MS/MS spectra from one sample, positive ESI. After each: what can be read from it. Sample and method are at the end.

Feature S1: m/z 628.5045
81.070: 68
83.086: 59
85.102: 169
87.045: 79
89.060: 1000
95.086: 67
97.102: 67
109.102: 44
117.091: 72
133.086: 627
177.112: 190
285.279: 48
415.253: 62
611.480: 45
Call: Small ions: 117.091 C6H13O2+, 97.102 C7H13+, 95.086 C7H11+, 89.060 C4H9O2+, 87.045 C4H7O2+, 85.102 C6H13+, 83.086 C6H11+, 81.070 C6H9+. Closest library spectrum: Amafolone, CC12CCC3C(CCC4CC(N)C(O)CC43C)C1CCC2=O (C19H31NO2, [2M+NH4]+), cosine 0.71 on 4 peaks; too weak to name it. Retention time: 5.8 min.

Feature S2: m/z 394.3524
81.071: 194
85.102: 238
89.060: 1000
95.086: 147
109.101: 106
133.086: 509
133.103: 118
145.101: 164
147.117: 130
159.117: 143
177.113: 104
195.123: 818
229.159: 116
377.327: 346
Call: [M+NH4]+ of C21H44O5; a weak lead is 2-[2-[2-(2-tridecoxyethoxy)ethoxy]ethoxy]ethanol, CCCCCCCCCCCCCOCCOCCOCCOCCO or something close to it. Likely class: Organooxygen compounds. Retention time: 5.8 min.
Peak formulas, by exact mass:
  m/z 377.327 C21H45O5+ (NH3 lost)
  m/z 195.123 C8H19O5+
  m/z 159.117 C12H15+
  m/z 147.117 C11H15+
  m/z 145.101 C11H13+
  m/z 109.101 C8H13+
  m/z 95.086 C7H11+
  m/z 85.102 C6H13+
Possible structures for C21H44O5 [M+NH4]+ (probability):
  2-[2-[2-(2-tridecoxyethoxy)ethoxy]ethoxy]ethanol, CCCCCCCCCCCCCOCCOCCOCCOCCO: 57%
  none of these: 43%

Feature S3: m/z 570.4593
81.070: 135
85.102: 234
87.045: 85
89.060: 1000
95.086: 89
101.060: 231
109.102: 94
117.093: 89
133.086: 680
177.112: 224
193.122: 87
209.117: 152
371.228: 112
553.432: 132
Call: Best ion formula, uncertain: C29H64NO9+. A better scan would help confirm this. Retention time: 5.8 min.
Peak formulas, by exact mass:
  m/z 553.432 C29H61O9+ (NH3 lost)
  m/z 371.228 C16H35O9+
  m/z 209.117 C12H17O3+
  m/z 193.122 C12H17O2+
  m/z 177.112 C8H17O4+
  m/z 109.102 C8H13+
  m/z 101.060 C5H9O2+
  m/z 95.086 C7H11+
  m/z 89.060 C4H9O2+
  m/z 85.102 C6H13+
  m/z 81.070 C6H9+
Possible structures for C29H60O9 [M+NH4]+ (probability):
  CCCCCCCCCCCCCOCCOCCOCCOCCOCCOCCOCCOCCO: 12%
  none of these: 88%

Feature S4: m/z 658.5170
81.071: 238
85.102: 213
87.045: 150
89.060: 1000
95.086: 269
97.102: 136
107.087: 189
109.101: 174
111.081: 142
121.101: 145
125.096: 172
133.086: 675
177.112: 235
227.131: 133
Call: Small ions: 111.081 C7H11O+, 109.101 C8H13+, 97.102 C7H13+, 95.086 C7H11+, 89.060 C4H9O2+, 87.045 C4H7O2+, 85.102 C6H13+, 81.071 C6H9+. Retention time: 5.8 min.

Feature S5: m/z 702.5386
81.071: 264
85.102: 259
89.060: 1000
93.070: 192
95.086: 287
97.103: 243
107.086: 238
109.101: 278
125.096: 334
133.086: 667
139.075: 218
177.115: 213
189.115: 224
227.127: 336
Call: Best ion formula, uncertain: C35H76NO12+. A better scan would help confirm this. Retention time: 5.8 min.
Peak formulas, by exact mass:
  m/z 227.127 C12H19O4+
  m/z 189.115 C12H15NO+•
  m/z 177.115 C11H15NO+•
  m/z 139.075 C8H11O2+
  m/z 109.101 C8H13+
  m/z 107.086 C8H11+
  m/z 95.086 C7H11+
  m/z 93.070 C7H9+
  m/z 89.060 C4H9O2+
  m/z 85.102 C6H13+

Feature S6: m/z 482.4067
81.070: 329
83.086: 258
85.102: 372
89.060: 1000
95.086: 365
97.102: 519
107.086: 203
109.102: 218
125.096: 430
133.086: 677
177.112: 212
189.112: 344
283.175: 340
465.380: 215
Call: Ion C25H56NO7+, likely [M+NH4]+ of C25H52O7; structure open. A better scan would help confirm this. Retention time: 5.8 min.
Peak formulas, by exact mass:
  m/z 465.380 C25H53O7+ (NH3 lost)
  m/z 283.175 C12H27O7+
  m/z 189.112 C9H17O4+
  m/z 109.102 C8H13+
  m/z 107.086 C8H11+
  m/z 97.102 C7H13+
  m/z 95.086 C7H11+
  m/z 85.102 C6H13+
  m/z 83.086 C6H11+
  m/z 81.070 C6H9+
Possible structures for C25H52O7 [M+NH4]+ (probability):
  CCCCCCCCCCCCCOCCOCCOCCOCCOCCOCCO: 30%
  CC(C)CCCCCCCCCCOCCOCCOCCOCCOCCOCCO: 10%
  none of these: 60%

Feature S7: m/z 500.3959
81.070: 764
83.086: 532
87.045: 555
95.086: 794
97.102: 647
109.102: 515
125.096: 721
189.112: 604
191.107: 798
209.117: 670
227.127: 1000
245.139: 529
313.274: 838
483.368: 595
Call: Best ion formula, uncertain: C28H54NO6+. A better scan would help confirm this. Retention time: 5.8 min.
Peak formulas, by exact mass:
  m/z 483.368 C28H51O6+ (NH3 lost)
  m/z 313.274 C19H37O3+
  m/z 245.139 C12H21O5+
  m/z 227.127 C12H19O4+
  m/z 209.117 C12H17O3+
  m/z 191.107 C12H15O2+
  m/z 189.112 C9H17O4+
  m/z 109.102 C8H13+
  m/z 97.102 C7H13+
  m/z 95.086 C7H11+
  m/z 87.045 C4H7O2+
  m/z 83.086 C6H11+
  m/z 81.070 C6H9+

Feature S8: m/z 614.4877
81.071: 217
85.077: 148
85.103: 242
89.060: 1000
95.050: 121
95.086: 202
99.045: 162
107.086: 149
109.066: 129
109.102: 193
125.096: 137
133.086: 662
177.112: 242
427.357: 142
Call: Small ions: 109.102 C8H13+, 107.086 C8H11+, 99.045 C5H7O2+, 95.086 C7H11+, 95.050 C6H7O+, 89.060 C4H9O2+. Retention time: 5.9 min.

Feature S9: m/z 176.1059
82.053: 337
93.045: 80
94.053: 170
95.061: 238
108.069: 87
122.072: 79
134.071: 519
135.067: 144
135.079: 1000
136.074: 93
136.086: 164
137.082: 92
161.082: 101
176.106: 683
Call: Best ion formula, uncertain: C11H14NO+. This spectrum alone may not be enough to confirm it. Retention time: 5.9 min.

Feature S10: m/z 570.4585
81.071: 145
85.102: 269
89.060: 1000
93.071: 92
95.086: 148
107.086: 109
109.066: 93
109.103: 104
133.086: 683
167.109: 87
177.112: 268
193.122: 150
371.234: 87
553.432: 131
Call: Ion C29H64NO9+, likely [M+NH4]+ of C29H60O9; structure open. A better scan would help confirm this. Retention time: 5.9 min.
Peak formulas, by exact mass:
  m/z 553.432 C29H61O9+ (NH3 lost)
  m/z 193.122 C12H17O2+
  m/z 177.112 C8H17O4+
  m/z 107.086 C8H11+
  m/z 95.086 C7H11+
  m/z 89.060 C4H9O2+
  m/z 85.102 C6H13+
Possible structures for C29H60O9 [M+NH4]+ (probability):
  CCCCCCCCCCCCCOCCOCCOCCOCCOCCOCCOCCOCCO: 14%
  none of these: 86%

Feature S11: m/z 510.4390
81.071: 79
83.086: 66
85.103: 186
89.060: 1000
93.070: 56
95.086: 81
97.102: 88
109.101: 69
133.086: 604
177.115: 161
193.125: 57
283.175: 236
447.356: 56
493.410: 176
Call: Small ions: 109.101 C8H13+, 97.102 C7H13+, 95.086 C7H11+, 93.070 C7H9+, 89.060 C4H9O2+, 83.086 C6H11+, 81.071 C6H9+. Retention time: 5.9 min.

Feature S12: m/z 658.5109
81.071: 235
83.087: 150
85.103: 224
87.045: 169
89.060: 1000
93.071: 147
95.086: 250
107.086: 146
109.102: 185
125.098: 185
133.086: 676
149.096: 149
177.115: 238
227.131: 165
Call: Best ion formula, uncertain: C33H72NO11+. Retention time: 5.9 min.
Peak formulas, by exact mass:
  m/z 227.131 C15H17NO+•
  m/z 177.115 C11H15NO+•
  m/z 109.102 C8H13+
  m/z 107.086 C8H11+
  m/z 95.086 C7H11+
  m/z 89.060 C4H9O2+
  m/z 81.071 C6H9+

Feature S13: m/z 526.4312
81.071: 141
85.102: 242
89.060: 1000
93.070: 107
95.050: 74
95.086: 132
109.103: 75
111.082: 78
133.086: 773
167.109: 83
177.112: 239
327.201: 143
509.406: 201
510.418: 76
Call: Ion C27H60NO8+, likely [M+NH4]+ of C27H56O8; structure open. Likely class: Organooxygen compounds. A better scan would help confirm this. Retention time: 5.9 min.
Peak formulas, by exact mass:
  m/z 509.406 C27H57O8+ (NH3 lost)
  m/z 327.201 C14H31O8+
  m/z 95.086 C7H11+
  m/z 93.070 C7H9+
  m/z 85.102 C6H13+
  m/z 81.071 C6H9+
Possible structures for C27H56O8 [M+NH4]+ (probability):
  CCCCCCCCCCCCCOCCOCCOCCOCCOCCOCCOCCO: 30%
  CC(C)CCCCCCCCCCOCCOCCOCCOCCOCCOCCOCCO: 13%
  none of these: 57%

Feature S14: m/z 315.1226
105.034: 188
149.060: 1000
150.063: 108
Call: [M+H]+ of C18H18O5; probably Diethylene glycol dibenzoate, O=C(OCCOCCOC(=O)c1ccccc1)c1ccccc1 or a near isomer. Retention time: 5.9 min.
Peak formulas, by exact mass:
  m/z 149.060 C9H9O2+
  m/z 105.034 C7H5O+
Possible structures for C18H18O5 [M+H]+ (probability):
  Diethylene glycol dibenzoate, O=C(OCCOCCOC(=O)c1ccccc1)c1ccccc1: 42%
  none of these: 58%

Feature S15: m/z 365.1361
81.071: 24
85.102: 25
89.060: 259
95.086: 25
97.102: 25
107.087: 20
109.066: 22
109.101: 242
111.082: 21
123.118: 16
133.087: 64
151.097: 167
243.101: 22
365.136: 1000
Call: Best ion formula, uncertain: C20H22NaO5+. Retention time: 5.9 min.
Peak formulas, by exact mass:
  m/z 365.136 precursor
  m/z 243.101 C15H15O3+
  m/z 151.097 C6H15O4+
  m/z 123.118 C9H15+
  m/z 109.101 C8H13+
  m/z 95.086 C7H11+

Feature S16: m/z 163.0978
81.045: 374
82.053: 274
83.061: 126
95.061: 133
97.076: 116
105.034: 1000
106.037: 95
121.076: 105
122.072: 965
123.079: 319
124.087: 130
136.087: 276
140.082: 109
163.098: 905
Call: Ion formula C8H11N4+; adduct and structure open. Retention time: 5.9 min.
Peak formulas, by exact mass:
  m/z 163.098 precursor
  m/z 136.087 C7H10N3+ (HCN lost)
  m/z 124.087 C6H10N3+ (C2HN lost)
  m/z 122.072 C6H8N3+ (C2H3N lost)
  m/z 121.076 C7H9N2+ (CH2N2 lost)
  m/z 97.076 C5H9N2+ (C3H2N2 lost)
  m/z 95.061 C5H7N2+ (C3H4N2 lost)
  m/z 83.061 C4H7N2+ (C4H4N2 lost)
  m/z 81.045 C4H5N2+ (C4H6N2 lost)

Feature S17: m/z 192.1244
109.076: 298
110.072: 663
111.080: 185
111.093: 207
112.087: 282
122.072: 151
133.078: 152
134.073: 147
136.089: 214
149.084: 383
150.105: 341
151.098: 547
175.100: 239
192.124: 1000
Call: Ion formula C9H14N5+; adduct and structure open. Another ion of the same compound would help confirm this. Retention time: 6.0 min.

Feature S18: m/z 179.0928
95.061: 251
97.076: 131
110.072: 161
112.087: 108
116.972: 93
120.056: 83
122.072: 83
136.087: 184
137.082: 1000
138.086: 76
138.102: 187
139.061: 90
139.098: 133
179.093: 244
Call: Ion C8H11N4O+, likely [M+H]+ of C8H10N4O; structure open. Retention time: 6.0 min.
Peak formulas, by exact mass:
  m/z 179.093 precursor
  m/z 139.061 C5H7N4O+ (C3H4 lost)
  m/z 137.082 C6H9N4+ (C2H2O lost)
  m/z 136.087 C7H10N3+ (HNCO lost)
  m/z 122.072 C6H8N3+ (C2H3NO lost)
  m/z 120.056 C6H6N3+ (C2H5NO lost)
  m/z 112.087 C5H10N3+ (C3HNO lost)
  m/z 110.072 C5H8N3+ (C3H3NO lost)
  m/z 97.076 C5H9N2+ (C3H2N2O lost)
  m/z 95.061 C5H7N2+ (C3H4N2O lost)

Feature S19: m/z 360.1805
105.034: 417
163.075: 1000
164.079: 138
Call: Tentatively Di(propylene glycol) dibenzoate, CC(COCC(C)OC(=O)c1ccccc1)OC(=O)c1ccccc1 (C20H22O5, [M+NH4]+). Retention time: 6.0 min.
Peak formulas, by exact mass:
  m/z 163.075 C10H11O2+
  m/z 105.034 C7H5O+
Possible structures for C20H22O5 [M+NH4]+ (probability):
  Di(propylene glycol) dibenzoate, CC(COCC(C)OC(=O)c1ccccc1)OC(=O)c1ccccc1: 63%
  2-(2-benzoyloxypropoxy)propyl benzoate, CC(COC(=O)c1ccccc1)OCC(C)OC(=O)c1ccccc1: 14%
  2-(1-benzoyloxypropan-2-yloxy)propyl benzoate, CC(COC(=O)c1ccccc1)OC(C)COC(=O)c1ccccc1: 6%
  3-(3-benzoyloxypropoxy)propyl benzoate, O=C(OCCCOCCCOC(=O)c1ccccc1)c1ccccc1: 4%
  none of these: 13%

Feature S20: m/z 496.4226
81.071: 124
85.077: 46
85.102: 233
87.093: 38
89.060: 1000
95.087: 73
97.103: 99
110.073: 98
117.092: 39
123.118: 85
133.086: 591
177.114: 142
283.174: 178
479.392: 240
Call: Best ion formula, uncertain: C26H58NO7+. A better scan would help confirm this. Retention time: 6.0 min.
Peak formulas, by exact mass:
  m/z 479.392 C26H55O7+ (NH3 lost)
  m/z 283.174 C12H27O7+
  m/z 85.102 C6H13+
Possible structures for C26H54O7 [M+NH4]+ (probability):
  3,6,9,12,15,18-Hexaoxadotriacontan-1-ol, CCCCCCCCCCCCCCOCCOCCOCCOCCOCCOCCO: 22%
  CCCCCCCCCCCCC(C)OCCOCCOCCOCCOCCOCCO (in silico): 4%
  none of these: 74%

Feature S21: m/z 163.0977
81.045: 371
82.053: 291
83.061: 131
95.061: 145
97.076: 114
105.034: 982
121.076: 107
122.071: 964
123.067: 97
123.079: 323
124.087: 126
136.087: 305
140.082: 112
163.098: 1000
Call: Ion formula C8H11N4+; adduct and structure open. Retention time: 6.0 min.
Peak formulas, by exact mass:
  m/z 163.098 precursor
  m/z 136.087 C7H10N3+ (HCN lost)
  m/z 124.087 C6H10N3+ (C2HN lost)
  m/z 122.071 C6H8N3+ (C2H3N lost)
  m/z 121.076 C7H9N2+ (CH2N2 lost)
  m/z 97.076 C5H9N2+ (C3H2N2 lost)
  m/z 95.061 C5H7N2+ (C3H4N2 lost)
  m/z 83.061 C4H7N2+ (C4H4N2 lost)
  m/z 81.045 C4H5N2+ (C4H6N2 lost)

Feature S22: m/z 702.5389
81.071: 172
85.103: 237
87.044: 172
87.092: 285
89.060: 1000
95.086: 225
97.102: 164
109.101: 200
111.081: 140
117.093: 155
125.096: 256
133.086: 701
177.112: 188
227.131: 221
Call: Best ion formula, uncertain: C35H76NO12+. A better scan would help confirm this. Retention time: 6.0 min.
Peak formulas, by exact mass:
  m/z 227.131 C15H17NO+•
  m/z 177.112 C8H17O4+
  m/z 111.081 C7H11O+
  m/z 109.101 C8H13+
  m/z 97.102 C7H13+
  m/z 95.086 C7H11+
  m/z 89.060 C4H9O2+
  m/z 87.044 C4H7O2+

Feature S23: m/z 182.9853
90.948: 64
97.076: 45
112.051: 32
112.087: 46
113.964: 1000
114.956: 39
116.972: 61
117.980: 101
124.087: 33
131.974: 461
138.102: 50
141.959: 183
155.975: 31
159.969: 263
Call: Reads as inorganic or metal-containing ion. Retention time: 6.1 min.

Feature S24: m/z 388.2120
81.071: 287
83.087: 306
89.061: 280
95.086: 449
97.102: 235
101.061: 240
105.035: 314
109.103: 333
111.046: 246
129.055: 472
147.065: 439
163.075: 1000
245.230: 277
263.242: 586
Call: Best ion formula, uncertain: C22H30NO5+. A better scan would help confirm this. Retention time: 6.1 min.

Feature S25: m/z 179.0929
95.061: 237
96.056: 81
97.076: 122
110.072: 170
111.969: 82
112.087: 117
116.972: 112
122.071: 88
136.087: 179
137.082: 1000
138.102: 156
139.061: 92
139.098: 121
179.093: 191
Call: Ion C8H11N4O+, likely [M+H]+ of C8H10N4O; structure open. Retention time: 6.1 min.
Peak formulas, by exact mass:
  m/z 179.093 precursor
  m/z 139.061 C5H7N4O+ (C3H4 lost)
  m/z 137.082 C6H9N4+ (C2H2O lost)
  m/z 136.087 C7H10N3+ (HNCO lost)
  m/z 122.071 C6H8N3+ (C2H3NO lost)
  m/z 112.087 C5H10N3+ (C3HNO lost)
  m/z 110.072 C5H8N3+ (C3H3NO lost)
  m/z 97.076 C5H9N2+ (C3H2N2O lost)
  m/z 96.056 C4H6N3+ (C4H5NO lost)
  m/z 95.061 C5H7N2+ (C3H4N2O lost)

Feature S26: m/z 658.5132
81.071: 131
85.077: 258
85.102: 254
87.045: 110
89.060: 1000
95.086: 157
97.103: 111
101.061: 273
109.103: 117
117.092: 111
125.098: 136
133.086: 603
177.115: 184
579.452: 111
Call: Small ions: 95.086 C7H11+, 89.060 C4H9O2+, 85.102 C6H13+, 85.077 C4H9N2+. Retention time: 6.1 min.

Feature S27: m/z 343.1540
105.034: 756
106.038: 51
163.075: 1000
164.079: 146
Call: Tentatively Di(propylene glycol) dibenzoate, CC(COCC(C)OC(=O)c1ccccc1)OC(=O)c1ccccc1 (C20H22O5, [M+H]+). Likely class: Benzene and substituted derivatives. Retention time: 6.1 min.
Peak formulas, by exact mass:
  m/z 163.075 C10H11O2+
  m/z 105.034 C7H5O+
Possible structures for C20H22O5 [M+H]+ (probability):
  Di(propylene glycol) dibenzoate, CC(COCC(C)OC(=O)c1ccccc1)OC(=O)c1ccccc1: 61%
  2-(2-benzoyloxypropoxy)propyl benzoate, CC(COC(=O)c1ccccc1)OCC(C)OC(=O)c1ccccc1: 11%
  3-(3-benzoyloxypropoxy)propyl benzoate, O=C(OCCCOCCCOC(=O)c1ccccc1)c1ccccc1: 10%
  2-(1-benzoyloxypropan-2-yloxy)propyl benzoate, CC(COC(=O)c1ccccc1)OC(C)COC(=O)c1ccccc1: 9%
  none of these: 9%

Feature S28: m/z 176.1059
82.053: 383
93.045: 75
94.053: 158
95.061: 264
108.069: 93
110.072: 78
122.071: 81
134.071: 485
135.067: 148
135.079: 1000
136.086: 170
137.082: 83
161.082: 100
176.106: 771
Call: Best ion formula, uncertain: C11H14NO+. This spectrum alone may not be enough to confirm it. Retention time: 6.1 min.

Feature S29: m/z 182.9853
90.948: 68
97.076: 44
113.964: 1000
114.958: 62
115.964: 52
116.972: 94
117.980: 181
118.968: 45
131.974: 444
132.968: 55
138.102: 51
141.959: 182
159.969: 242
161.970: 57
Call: Reads as inorganic or metal-containing ion. Retention time: 6.2 min.

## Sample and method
Source given for the study: Bike
MS platform: Q Exactive
Study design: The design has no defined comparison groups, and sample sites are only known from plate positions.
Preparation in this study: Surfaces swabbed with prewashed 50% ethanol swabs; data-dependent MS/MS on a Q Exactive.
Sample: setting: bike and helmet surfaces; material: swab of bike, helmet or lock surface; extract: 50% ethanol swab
Data set: Wide MS Course Human Habitat Group 1
